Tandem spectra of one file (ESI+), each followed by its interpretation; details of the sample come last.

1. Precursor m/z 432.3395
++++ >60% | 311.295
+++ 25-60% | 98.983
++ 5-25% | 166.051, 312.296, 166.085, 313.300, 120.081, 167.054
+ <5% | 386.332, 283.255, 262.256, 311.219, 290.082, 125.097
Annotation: Best ion formula, uncertain: C24H47O6+. The selected precursor is its M+1 isotope peak. Retention time: 8.0 min.

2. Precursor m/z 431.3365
++++ >60% | 311.295 [C20H39O2+]
++ 5-25% | 312.300, 166.087, 120.079, 166.049
+ <5% | 311.230, 313.299, 329.336, 215.137, 418.067, 119.083, 98.105, 138.055, 279.229
Annotation: [M+H]+ of C24H46O6; a weak lead is 2-[2-(2-octadecanoyloxyethoxy)ethoxy]acetic acid, CCCCCCCCCCCCCCCCCC(=O)OCCOCCOCC(=O)O or something close to it. Retention time: 8.0 min.
Candidates for C24H46O6 [M+H]+, with the chance of each: 2-[2-(2-octadecanoyloxyethoxy)ethoxy]acetic acid, CCCCCCCCCCCCCCCCCC(=O)OCCOCCOCC(=O)O 61% | Sorbitan stearate, CCCCCCCCCCCCCCCCCC(=O)OCC(O)C1OCC(O)C1O 13% | not listed 26%

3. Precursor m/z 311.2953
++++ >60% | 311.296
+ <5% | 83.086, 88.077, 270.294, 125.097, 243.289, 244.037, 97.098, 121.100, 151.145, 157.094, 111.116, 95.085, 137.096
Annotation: C20H39O2+; most likely C20H38O2 as [M+H]+. No structure assigned. Retention time: 8.0 min.

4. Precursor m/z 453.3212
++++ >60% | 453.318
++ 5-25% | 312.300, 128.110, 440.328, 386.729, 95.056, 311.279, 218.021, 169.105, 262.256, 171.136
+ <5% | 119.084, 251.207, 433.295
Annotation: Best ion formula, uncertain: C26H45O6+. A better scan would help confirm this. Retention time: 8.0 min.

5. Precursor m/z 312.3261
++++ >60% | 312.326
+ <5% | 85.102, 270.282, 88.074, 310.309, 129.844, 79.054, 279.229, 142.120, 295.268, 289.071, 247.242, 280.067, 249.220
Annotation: Best ion formula, uncertain: C20H42NO+. Retention time: 8.0 min.

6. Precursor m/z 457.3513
++++ >60% | 311.295 [C20H39O2+], 457.353 [precursor], 312.299
++ 5-25% | 171.016, 197.197, 134.091, 311.332 [C21H43O+], 163.150, 374.716, 190.164, 117.089, 125.131, 225.103, 395.312
Annotation: Best ion formula, uncertain: C26H49O6+. A better scan would help confirm this. Retention time: 8.1 min.

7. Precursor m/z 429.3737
++++ >60% | 165.092 [C10H13O2+]
++ 5-25% | 429.374 [precursor], 427.302, 388.971, 166.100, 85.067, 228.930, 311.295 [C20H39O2+], 317.249 [C21H33O2+], 167.096, 117.058, 189.091 [C12H13O2+], 345.288, 219.025
Annotation: The ion is C29H49O2+. A better scan would help confirm this. Retention time: 8.1 min.

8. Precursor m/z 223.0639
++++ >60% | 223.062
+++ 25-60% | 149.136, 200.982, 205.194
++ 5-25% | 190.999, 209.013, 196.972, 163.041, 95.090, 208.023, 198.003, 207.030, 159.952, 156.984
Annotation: Best ion formula, uncertain: C9H19S3+. A better scan would help confirm this. Some main peaks are unassigned, so the spectrum may be mixed. Retention time: 8.1 min.

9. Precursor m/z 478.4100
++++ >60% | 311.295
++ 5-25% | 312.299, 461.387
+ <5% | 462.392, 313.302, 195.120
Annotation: The ion is C26H56NO6+. Some main peaks are unassigned, so the spectrum may be mixed. Retention time: 8.1 min.

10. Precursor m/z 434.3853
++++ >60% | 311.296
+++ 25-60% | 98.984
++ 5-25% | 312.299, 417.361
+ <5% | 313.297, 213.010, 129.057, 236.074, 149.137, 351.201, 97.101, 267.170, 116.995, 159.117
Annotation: The ion is C24H52NO5+. Some main peaks are unassigned, so the spectrum may be mixed. Retention time: 8.2 min.

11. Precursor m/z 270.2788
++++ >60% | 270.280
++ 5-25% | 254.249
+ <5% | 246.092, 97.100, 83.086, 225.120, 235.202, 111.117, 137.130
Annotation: The ion is C17H36NO+. A better scan would help confirm this. Retention time: 8.2 min.

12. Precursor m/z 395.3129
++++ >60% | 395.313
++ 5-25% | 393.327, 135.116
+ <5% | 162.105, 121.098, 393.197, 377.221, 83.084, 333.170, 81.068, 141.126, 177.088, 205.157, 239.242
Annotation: Best ion formula, uncertain: C24H43O4+. A better scan would help confirm this. Retention time: 8.2 min.

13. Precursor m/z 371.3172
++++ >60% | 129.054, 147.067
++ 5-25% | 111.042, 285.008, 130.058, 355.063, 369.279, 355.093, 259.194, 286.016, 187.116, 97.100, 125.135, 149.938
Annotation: The ion is C22H43O4+. A better scan would help confirm this. Some main peaks are unassigned, so the spectrum may be mixed. Retention time: 8.3 min.

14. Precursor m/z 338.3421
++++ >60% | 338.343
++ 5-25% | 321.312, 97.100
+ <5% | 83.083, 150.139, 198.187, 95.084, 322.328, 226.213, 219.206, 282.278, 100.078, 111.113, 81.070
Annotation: The ion is C22H44NO+. A better scan would help confirm this. Retention time: 8.3 min.

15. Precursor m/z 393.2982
++++ >60% | 393.299 [precursor]
+++ 25-60% | 149.021
++ 5-25% | 167.037
+ <5% | 391.188, 281.166, 323.147, 111.116 [C8H15+], 321.803, 330.811, 109.101 [C8H13+], 319.135, 85.063, 376.260, 206.105
Annotation: [M+Na]+ of C22H42O4; best candidate, uncertain: Di(2-ethylhexyl) adipate, CCCCC(CC)COC(=O)CCCCC(=O)OCC(CC)CCCC. Likely class: Fatty Acyls. A better scan would help confirm this. Retention time: 8.3 min.
Candidates for C22H42O4 [M+Na]+, with the chance of each: Di(2-ethylhexyl) adipate, CCCCC(CC)COC(=O)CCCCC(=O)OCC(CC)CCCC 60% | Dioctyl adipate, CCCCCCCCOC(=O)CCCCC(=O)OCCCCCCCC 13% | bis(6-methylheptyl) hexanedioate, CC(C)CCCCCOC(=O)CCCCC(=O)OCCCCCC(C)C 3% | not listed 24%

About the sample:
Organism: Homo sapiens
Instrument: maXis
Study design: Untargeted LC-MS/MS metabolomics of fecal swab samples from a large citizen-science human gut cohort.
Clinical group: unhealthy (not otherwise specified)
Extract: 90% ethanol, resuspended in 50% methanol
Material: feces
Study: AmericanGut3K dataset
Repository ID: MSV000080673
